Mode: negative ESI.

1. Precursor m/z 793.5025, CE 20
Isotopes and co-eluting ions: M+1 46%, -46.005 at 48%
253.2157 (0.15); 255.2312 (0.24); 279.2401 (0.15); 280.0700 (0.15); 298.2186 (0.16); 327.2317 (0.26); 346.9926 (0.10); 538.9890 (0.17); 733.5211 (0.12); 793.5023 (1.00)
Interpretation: Ion formula probably C44H74O10P-. Retention time: 10.6 min.

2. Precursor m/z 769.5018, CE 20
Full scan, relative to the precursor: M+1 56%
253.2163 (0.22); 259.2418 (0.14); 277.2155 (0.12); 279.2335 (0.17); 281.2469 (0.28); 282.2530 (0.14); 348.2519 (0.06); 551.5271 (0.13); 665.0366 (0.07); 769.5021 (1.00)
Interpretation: Ion formula probably C42H74O10P-. Retention time: 11.0 min.

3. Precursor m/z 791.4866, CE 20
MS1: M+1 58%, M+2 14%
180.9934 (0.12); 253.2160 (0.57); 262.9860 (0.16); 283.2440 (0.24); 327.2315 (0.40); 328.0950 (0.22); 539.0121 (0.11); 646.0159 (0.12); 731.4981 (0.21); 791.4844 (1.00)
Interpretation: Likely formula C44H73O10P ([M-H]-, ion C44H72O10P-). Retention time: 9.8 min.

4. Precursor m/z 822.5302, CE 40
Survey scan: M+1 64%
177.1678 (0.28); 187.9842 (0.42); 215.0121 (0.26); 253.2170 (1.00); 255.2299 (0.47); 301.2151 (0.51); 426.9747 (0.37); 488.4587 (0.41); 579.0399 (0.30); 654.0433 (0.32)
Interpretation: Likely the lipid PC 36:6 (C44H76NO8P, [M+HCOO]-). Retention time: 10.6 min.

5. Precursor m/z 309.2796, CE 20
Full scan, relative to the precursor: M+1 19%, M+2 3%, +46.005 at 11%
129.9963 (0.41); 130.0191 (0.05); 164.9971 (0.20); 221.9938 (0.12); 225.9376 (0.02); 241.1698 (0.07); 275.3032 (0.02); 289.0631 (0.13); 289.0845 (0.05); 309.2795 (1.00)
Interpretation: Ion formula probably C20H37O2-. Retention time: 9.1 min.

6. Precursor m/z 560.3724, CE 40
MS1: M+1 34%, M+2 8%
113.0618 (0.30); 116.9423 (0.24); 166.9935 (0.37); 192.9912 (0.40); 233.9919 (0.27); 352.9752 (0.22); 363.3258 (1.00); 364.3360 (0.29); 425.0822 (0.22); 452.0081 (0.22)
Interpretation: Ion formula probably C29H55NO7P-. A better scan would help confirm this. Retention time: 8.2 min.

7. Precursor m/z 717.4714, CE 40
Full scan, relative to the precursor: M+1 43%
108.9840 (0.03); 152.9993 (0.13); 167.1427 (0.09) "C11H19O-"; 183.9882 (0.04); 227.0315 (0.11) "C6H12O7P-"; 253.2159 (1.00) "C16H29O2-"; 254.2203 (0.25); 266.2170 (0.02); 482.2653 (0.04); 495.9807 (0.07)
Interpretation: Ion formula probably C38H70O10P-. Retention time: 10.8 min.

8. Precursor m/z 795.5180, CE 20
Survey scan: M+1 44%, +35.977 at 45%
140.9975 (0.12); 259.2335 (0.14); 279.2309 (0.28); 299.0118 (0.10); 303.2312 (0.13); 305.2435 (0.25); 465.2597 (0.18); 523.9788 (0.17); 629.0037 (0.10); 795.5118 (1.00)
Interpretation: Ion formula probably C44H76O10P-. Retention time: 10.9 min.

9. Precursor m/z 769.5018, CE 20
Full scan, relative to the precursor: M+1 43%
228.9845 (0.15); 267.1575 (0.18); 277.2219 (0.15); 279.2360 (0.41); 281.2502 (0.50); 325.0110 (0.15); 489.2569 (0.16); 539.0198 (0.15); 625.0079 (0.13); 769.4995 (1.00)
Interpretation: The ion is C42H74O10P-. A better scan would help confirm this. Retention time: 10.7 min.

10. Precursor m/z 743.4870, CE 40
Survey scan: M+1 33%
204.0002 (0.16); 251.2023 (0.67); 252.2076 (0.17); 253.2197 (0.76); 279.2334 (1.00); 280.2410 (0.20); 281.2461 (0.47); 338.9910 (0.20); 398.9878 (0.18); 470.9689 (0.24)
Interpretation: The ion is C40H72O10P-. A better scan would help confirm this. Retention time: 10.7 min.

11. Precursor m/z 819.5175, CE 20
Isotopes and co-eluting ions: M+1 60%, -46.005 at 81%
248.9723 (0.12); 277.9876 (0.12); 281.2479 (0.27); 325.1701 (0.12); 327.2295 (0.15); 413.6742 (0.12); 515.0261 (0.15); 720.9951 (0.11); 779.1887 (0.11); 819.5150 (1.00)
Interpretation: Ion formula probably C46H76O10P-. Retention time: 11.1 min.

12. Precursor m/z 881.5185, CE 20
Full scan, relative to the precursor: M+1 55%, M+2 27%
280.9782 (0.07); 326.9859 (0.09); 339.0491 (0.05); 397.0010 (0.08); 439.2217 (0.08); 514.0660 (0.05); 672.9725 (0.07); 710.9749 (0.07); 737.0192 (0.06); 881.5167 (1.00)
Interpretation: Ion formula probably C47H78O13P-. Retention time: 10.7 min.

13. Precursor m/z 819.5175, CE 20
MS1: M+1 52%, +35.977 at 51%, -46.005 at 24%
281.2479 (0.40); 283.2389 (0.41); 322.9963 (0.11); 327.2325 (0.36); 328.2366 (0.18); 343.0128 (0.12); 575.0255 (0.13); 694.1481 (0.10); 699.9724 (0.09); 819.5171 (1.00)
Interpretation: The ion is C46H76O10P-. Retention time: 10.6 min.

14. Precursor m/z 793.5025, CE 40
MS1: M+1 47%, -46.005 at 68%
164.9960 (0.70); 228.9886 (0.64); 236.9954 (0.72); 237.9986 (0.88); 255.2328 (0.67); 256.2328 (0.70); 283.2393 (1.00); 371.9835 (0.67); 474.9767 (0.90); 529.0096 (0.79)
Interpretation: Ion formula probably C44H74O10P-. Retention time: 10.8 min.

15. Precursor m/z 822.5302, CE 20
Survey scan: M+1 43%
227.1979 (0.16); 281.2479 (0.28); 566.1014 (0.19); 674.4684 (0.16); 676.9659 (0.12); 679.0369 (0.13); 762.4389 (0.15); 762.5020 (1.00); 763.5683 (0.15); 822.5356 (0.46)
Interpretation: Ion formula probably C45H77NO10P-. Retention time: 11.0 min.

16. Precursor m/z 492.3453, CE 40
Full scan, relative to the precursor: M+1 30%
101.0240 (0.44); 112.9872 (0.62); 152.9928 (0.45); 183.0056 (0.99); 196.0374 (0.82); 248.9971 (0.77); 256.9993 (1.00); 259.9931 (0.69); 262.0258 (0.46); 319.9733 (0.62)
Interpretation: Ranked ion formulas (unconfirmed): C25H51NO6P- 0.83. Top candidate: [M-H]- of C25H52NO6P. Under C25H51NO6P-: peaks explained: 196.0374 C5H11NO5P-, 183.0056 C4H8O6P-, 101.0240 C4H5O3-. Retention time: 8.5 min.

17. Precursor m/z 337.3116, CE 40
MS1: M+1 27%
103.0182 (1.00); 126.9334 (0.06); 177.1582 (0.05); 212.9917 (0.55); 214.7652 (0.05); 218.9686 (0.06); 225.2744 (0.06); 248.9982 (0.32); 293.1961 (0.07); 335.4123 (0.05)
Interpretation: Ion formula probably C22H41O2-. Retention time: 10.3 min.

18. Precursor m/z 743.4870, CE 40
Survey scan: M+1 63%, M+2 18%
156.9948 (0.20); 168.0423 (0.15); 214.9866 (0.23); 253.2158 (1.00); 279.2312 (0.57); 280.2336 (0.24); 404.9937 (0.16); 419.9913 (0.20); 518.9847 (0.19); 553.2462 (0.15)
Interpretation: Likely formula C40H73O10P ([M-H]-, ion C40H72O10P-). Retention time: 10.2 min.

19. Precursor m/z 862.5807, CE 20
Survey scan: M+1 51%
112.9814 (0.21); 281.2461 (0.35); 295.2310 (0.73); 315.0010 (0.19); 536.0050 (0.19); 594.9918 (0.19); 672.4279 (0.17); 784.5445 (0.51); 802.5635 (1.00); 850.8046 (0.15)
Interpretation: Ion formula probably C45H85NO12P-. Retention time: 10.1 min.

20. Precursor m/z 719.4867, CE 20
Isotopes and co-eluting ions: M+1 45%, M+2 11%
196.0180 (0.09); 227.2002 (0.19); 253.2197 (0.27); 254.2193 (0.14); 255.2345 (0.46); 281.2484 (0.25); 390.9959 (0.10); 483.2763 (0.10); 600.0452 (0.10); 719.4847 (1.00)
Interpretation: Ion formula probably C38H72O10P-. This spectrum alone may not be enough to confirm it. Retention time: 10.9 min.

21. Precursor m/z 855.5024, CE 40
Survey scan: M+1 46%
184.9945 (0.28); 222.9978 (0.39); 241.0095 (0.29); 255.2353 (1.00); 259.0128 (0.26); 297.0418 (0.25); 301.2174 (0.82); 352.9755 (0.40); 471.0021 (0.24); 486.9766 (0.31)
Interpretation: Ion formula probably C45H76O13P-. A better scan would help confirm this. Retention time: 10.7 min.

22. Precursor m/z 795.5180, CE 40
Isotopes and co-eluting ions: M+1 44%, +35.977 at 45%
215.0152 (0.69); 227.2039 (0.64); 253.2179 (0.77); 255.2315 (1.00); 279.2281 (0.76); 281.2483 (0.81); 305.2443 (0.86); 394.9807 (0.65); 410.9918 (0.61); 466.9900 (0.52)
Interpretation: Ion formula probably C44H76O10P-. A better scan would help confirm this. Some main peaks are unassigned, so the spectrum may be mixed. Retention time: 10.9 min.

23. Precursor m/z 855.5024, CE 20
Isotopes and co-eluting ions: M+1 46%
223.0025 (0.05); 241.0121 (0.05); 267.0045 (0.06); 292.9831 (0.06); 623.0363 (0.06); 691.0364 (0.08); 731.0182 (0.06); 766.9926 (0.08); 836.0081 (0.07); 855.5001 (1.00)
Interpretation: Ion formula probably C45H76O13P-. Retention time: 10.7 min.

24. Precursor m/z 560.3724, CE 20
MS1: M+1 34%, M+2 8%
213.1165 (0.07); 214.0439 (0.14); 302.9828 (0.07); 346.0608 (0.10); 355.9916 (0.07); 363.3262 (1.00) "C24H43O2-"; 366.9995 (0.08); 388.9848 (0.08); 460.9875 (0.07); 560.3706 (0.23) "C29H55NO7P- precursor"
Interpretation: Tentatively the lipid LPE 24:2 (C29H56NO7P, [M-H]-). (p = 0.52). Retention time: 8.2 min.

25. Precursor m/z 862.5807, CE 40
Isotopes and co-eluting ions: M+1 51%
112.9814 (0.12); 139.0774 (0.15); 240.0530 (0.11); 281.2480 (0.79) "C18H33O2-"; 295.2263 (1.00) "C18H31O3-"; 359.0322 (0.11); 435.2449 (0.12); 487.9559 (0.20); 523.0079 (0.14); 672.4131 (0.12)
Interpretation: Tentatively the lipid PC 36:2;O2 (C44H84NO10P, [M+HCOO]-). (p = 0.58). Retention time: 10.1 min.

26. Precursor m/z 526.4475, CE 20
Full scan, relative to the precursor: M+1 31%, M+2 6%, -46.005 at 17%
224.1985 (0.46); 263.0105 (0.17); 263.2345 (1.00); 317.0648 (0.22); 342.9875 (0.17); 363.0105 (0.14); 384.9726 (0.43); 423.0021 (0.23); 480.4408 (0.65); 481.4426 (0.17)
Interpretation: The ion is C31H60NO5-. Some main peaks are unassigned, so the spectrum may be mixed. Retention time: 10.8 min.

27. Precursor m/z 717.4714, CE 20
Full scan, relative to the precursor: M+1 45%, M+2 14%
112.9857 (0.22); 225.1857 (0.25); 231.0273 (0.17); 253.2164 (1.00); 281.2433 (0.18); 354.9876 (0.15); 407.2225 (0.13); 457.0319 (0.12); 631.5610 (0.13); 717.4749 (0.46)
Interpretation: Ion formula probably C38H70O10P-. Retention time: 10.0 min.

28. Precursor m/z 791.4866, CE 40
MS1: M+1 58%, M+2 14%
152.9961 (0.14) "C3H6O5P-"; 169.1589 (0.15) "C11H21O-"; 197.0039 (0.11); 243.0070 (0.11); 253.2170 (1.00) "C16H29O2-"; 283.2428 (0.22) "C21H31-"; 346.9916 (0.10); 436.9966 (0.09); 469.0466 (0.09); 479.0143 (0.09)
Interpretation: Ion formula probably C44H72O10P-. Retention time: 9.8 min.

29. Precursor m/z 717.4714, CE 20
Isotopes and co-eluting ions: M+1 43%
186.2218 (0.10); 209.0216 (0.08) "C6H10O6P-"; 253.2162 (0.76) "C16H29O2-"; 253.7862 (0.04); 254.2221 (0.09); 314.0578 (0.02); 373.0005 (0.03); 492.9798 (0.03); 511.0639 (0.03); 717.4721 (1.00) "C38H70O10P- precursor"
Interpretation: Ion formula probably C38H70O10P-. Retention time: 10.8 min.

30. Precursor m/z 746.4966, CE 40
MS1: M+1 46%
154.9920 (0.08); 223.1664 (0.07); 224.0717 (0.05) "C14H10NO2-"; 225.1861 (0.81) "C14H25O2-"; 253.2168 (1.00) "C16H29O2-"; 407.9999 (0.07); 414.9893 (0.06); 533.9963 (0.06); 580.9971 (0.06); 737.9483 (0.06)
Interpretation: Ion formula probably C39H73NO10P-. Likely class: Glycerophospholipids. (p = 0.79). Retention time: 10.8 min.

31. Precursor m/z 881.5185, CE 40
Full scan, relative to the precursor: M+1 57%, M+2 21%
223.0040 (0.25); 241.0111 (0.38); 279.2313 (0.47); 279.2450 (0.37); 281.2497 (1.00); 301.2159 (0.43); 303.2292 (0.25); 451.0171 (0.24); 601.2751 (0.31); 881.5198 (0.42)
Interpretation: Ion formula probably C47H78O13P-. Retention time: 10.9 min.

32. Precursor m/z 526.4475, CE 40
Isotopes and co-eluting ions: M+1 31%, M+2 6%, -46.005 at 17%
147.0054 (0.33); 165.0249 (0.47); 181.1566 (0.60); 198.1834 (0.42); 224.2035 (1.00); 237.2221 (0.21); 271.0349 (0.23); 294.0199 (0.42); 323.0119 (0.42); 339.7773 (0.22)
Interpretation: Ion formula probably C31H60NO5-. Some main peaks are unassigned, so the spectrum may be mixed. Retention time: 10.8 min.

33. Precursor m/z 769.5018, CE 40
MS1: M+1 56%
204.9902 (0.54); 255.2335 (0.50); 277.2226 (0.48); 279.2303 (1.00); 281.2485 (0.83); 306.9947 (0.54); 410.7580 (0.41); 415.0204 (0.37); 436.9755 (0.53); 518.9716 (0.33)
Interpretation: Ion formula probably C42H74O10P-. Retention time: 11.0 min.

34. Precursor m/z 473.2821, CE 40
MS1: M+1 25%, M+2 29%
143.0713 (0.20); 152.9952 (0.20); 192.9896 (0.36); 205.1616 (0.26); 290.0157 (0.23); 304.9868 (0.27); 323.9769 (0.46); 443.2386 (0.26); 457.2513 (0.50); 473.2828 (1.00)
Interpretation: Unassigned. Retention time: 9.8 min.

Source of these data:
MS platform: Agilent 6560 Ion Mobility
Sample: run type: pooled QC; method: negative mode, DDA, reversed phase lipidomics; material: Kidney; chromatography: Reversed phase; Thermo Hypersil GOLD aQ (100 x 2.1mm,1.9um)
Study: Hypertonic stress promotes intracellular lipid accumulation via glutamine anaplerosis
Repository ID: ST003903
